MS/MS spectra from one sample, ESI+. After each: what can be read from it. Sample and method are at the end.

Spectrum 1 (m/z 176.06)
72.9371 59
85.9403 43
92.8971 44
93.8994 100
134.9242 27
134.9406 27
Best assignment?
Reads as inorganic or metal-containing ion. This scan alone may not settle the call. Retention time: 692 s.

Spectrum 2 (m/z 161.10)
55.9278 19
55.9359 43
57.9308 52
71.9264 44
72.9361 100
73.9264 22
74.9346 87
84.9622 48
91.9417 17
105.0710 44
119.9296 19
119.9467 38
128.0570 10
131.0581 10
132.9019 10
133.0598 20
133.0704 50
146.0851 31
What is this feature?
Reads as inorganic or metal-containing ion. This scan alone may not settle the call. Retention time: 690 s.

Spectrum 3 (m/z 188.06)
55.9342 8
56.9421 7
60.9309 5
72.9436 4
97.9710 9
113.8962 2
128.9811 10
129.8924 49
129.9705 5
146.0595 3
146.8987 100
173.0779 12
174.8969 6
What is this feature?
Reads as inorganic or metal-containing ion. Retention time: 689 s.

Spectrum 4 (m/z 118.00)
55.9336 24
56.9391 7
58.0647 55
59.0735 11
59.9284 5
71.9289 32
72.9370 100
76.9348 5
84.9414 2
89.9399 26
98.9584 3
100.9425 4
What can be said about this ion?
Reads as inorganic or metal-containing ion. Retention time: 691 s.

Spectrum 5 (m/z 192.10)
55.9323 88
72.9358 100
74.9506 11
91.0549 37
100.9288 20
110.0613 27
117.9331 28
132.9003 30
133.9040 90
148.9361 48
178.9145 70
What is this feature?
Reads as inorganic or metal-containing ion. This scan alone may not settle the call. Retention time: 690 s.

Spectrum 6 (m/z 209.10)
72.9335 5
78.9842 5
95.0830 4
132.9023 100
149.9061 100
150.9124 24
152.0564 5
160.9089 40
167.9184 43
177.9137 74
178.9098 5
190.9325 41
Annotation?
Reads as inorganic or metal-containing ion. Retention time: 691 s.

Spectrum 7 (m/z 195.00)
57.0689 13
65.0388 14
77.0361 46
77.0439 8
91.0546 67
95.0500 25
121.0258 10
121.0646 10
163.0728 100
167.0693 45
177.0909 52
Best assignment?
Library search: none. No confident formula. Retention time: 691 s.

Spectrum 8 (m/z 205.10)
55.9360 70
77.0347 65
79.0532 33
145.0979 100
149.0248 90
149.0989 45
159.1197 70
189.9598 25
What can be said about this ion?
Reads as inorganic or metal-containing ion. This scan alone may not settle the call. Retention time: 691 s.

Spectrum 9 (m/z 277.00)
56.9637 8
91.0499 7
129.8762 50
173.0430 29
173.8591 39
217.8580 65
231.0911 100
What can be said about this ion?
Reads as inorganic or metal-containing ion. This scan alone may not settle the call. Retention time: 691 s.

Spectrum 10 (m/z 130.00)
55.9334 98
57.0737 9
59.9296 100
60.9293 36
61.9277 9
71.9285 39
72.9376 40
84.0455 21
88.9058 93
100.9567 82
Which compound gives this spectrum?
Reads as inorganic or metal-containing ion. Retention time: 691 s.

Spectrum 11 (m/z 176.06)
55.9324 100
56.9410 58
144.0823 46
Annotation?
Reads as inorganic or metal-containing ion. This scan alone may not settle the call. Retention time: 689 s.

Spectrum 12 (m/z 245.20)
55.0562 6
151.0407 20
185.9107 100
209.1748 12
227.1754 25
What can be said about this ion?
Reads as inorganic or metal-containing ion. This scan alone may not settle the call. Retention time: 691 s.

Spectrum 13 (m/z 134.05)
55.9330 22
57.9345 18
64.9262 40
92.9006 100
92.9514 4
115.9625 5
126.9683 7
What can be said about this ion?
Reads as inorganic or metal-containing ion. Retention time: 690 s.

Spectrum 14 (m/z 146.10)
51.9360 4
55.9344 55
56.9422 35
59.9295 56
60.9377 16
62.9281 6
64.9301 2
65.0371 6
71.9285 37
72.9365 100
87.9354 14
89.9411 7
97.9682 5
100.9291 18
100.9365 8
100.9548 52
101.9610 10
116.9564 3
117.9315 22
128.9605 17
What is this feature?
Reads as inorganic or metal-containing ion. Retention time: 690 s.

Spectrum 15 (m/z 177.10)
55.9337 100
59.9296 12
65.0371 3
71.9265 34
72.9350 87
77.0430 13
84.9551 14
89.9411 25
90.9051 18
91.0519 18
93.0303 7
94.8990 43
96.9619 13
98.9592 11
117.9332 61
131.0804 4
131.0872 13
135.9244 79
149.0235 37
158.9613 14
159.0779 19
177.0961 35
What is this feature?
Reads as inorganic or metal-containing ion. This scan alone may not settle the call. Retention time: 690 s.

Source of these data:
Sample origin: Mus musculus
MS platform: ABI Sciex 5600 TripleTOF
Run details: genotype: wild type; material: serum; treatment: PCB126; chromatography: Reversed phase; ACQUITY UPLC BEH C18 (100 x 2.1mm,1.7um)
Study: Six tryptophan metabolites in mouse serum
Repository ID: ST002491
